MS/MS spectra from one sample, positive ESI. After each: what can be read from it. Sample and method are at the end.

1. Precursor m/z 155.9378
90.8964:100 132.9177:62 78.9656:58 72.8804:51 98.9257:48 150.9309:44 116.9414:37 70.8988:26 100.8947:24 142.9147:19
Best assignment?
Likely inorganic or metal-containing ion. Retention time: 1.4 min.

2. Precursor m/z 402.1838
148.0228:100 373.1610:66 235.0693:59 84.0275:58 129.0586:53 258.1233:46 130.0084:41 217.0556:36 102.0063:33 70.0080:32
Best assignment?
Formula: undetermined. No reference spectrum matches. Retention time: 0.9 min.

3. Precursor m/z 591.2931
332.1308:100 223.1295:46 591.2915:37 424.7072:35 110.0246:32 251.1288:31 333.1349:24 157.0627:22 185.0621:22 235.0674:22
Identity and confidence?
Formula: undetermined. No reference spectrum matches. Retention time: 2.4 min.

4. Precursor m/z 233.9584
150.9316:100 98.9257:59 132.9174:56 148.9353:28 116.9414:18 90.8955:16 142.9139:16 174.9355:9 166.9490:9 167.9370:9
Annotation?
Likely inorganic or metal-containing ion. Retention time: 1.6 min.

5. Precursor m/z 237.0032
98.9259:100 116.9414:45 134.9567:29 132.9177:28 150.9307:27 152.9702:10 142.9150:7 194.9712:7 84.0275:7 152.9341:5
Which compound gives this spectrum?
Likely inorganic or metal-containing ion. Retention time: 1.8 min.

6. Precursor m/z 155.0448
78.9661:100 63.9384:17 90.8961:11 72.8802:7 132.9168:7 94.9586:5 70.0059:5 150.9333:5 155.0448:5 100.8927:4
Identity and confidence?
Likely inorganic or metal-containing ion. Retention time: 0.4 min.

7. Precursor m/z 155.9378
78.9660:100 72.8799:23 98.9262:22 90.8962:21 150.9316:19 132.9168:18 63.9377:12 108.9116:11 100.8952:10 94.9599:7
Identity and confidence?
Likely inorganic or metal-containing ion. Retention time: 0.7 min.

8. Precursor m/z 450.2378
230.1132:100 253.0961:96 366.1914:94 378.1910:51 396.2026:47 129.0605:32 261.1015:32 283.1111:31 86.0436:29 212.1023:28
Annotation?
Formula: undetermined. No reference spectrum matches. Retention time: 2.4 min.

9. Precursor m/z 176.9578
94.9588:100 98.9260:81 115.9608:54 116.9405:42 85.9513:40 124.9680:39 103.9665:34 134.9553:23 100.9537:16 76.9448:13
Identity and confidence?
Likely inorganic or metal-containing ion. Retention time: 0.5 min.

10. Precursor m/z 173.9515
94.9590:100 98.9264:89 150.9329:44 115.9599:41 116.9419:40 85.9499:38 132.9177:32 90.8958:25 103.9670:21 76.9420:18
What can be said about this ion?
Likely inorganic or metal-containing ion. Retention time: 0.7 min.

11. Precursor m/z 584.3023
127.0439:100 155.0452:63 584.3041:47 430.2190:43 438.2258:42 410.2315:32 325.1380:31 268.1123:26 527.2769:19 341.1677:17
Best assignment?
Formula: undetermined. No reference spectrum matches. Retention time: 2.1 min.

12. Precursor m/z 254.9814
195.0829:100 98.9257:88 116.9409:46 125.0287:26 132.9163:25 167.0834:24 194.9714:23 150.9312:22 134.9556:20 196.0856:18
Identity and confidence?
Likely inorganic or metal-containing ion. Retention time: 0.6 min.

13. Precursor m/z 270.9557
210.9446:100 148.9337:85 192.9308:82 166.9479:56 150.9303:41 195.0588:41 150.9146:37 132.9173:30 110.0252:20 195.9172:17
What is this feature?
Likely inorganic or metal-containing ion. Retention time: 0.5 min.

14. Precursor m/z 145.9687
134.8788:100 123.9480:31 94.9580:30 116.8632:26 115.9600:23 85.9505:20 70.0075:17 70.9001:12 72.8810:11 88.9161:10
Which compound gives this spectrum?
Likely inorganic or metal-containing ion. Retention time: 0.4 min.

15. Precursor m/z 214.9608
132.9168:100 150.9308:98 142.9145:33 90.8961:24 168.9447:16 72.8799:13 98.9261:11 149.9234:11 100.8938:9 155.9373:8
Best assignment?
Likely inorganic or metal-containing ion. Retention time: 1.3 min.

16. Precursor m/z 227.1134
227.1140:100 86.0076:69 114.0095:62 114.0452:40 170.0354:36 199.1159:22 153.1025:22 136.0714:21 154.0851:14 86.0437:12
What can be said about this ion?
Formula: undetermined. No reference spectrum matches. Retention time: 2.2 min.

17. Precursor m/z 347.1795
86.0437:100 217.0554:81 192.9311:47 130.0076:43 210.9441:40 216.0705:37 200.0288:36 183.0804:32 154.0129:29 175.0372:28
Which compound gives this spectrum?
Formula: undetermined. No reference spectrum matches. Retention time: 0.5 min.

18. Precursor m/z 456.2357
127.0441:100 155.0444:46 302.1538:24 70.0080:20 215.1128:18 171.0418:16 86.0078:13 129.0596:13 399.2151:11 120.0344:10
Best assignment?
Formula: undetermined. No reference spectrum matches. Retention time: 2.4 min.

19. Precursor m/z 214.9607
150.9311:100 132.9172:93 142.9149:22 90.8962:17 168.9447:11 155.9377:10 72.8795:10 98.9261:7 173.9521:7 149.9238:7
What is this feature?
Likely inorganic or metal-containing ion. Retention time: 0.2 min.

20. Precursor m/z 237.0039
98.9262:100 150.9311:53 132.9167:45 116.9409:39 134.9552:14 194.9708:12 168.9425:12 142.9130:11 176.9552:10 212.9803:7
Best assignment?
Likely inorganic or metal-containing ion. Retention time: 0.2 min.

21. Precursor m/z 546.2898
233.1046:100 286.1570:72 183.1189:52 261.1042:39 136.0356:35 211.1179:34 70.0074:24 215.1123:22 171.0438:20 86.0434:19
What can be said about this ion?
Formula: undetermined. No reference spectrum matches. Retention time: 2.8 min.

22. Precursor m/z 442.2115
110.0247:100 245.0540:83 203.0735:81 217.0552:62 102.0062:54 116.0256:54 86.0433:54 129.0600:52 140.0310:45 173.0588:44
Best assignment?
Formula: undetermined. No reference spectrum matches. Retention time: 2.7 min.

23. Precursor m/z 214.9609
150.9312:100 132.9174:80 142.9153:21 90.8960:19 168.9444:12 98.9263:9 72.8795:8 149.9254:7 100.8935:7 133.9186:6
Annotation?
Likely inorganic or metal-containing ion. Retention time: 1.8 min.

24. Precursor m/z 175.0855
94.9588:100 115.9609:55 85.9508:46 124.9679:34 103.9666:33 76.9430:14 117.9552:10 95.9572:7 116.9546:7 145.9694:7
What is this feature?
Likely inorganic or metal-containing ion. Retention time: 0.3 min.

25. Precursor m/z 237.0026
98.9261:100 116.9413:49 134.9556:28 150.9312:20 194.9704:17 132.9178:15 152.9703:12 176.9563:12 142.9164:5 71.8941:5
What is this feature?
Likely inorganic or metal-containing ion. Retention time: 1.1 min.

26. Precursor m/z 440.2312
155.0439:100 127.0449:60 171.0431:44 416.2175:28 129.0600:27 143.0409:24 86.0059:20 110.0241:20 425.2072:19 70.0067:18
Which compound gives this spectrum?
Formula: undetermined. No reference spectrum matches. Retention time: 2.4 min.

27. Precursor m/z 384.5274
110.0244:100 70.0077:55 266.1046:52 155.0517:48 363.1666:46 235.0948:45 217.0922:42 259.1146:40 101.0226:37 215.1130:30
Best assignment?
Formula: undetermined. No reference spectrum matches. Retention time: 2.6 min.

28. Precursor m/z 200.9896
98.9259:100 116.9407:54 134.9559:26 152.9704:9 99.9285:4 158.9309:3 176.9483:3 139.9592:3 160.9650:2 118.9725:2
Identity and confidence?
Likely inorganic or metal-containing ion. Retention time: 1.6 min.

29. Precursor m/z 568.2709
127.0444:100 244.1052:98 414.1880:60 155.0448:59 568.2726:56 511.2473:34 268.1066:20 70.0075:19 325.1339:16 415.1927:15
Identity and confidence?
Tentative formulas, best first: C27H42N3O8S+, score 0.12. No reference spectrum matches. Retention time: 0.4 min.

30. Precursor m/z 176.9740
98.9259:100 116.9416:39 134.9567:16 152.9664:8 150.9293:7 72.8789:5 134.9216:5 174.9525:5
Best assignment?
Likely inorganic or metal-containing ion. Retention time: 2.0 min.

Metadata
Organism or sample type: Akkermansia muciniphila
Instrument: impact HD
Sample: extract: 50% methanol-water; strain: ATCC BAA-835; time: 48 h; medium: diluted BHI; setting: anaerobic; treatment: no supplement (control)
Project: Human Gut Bacteria Pilot Biotransformation
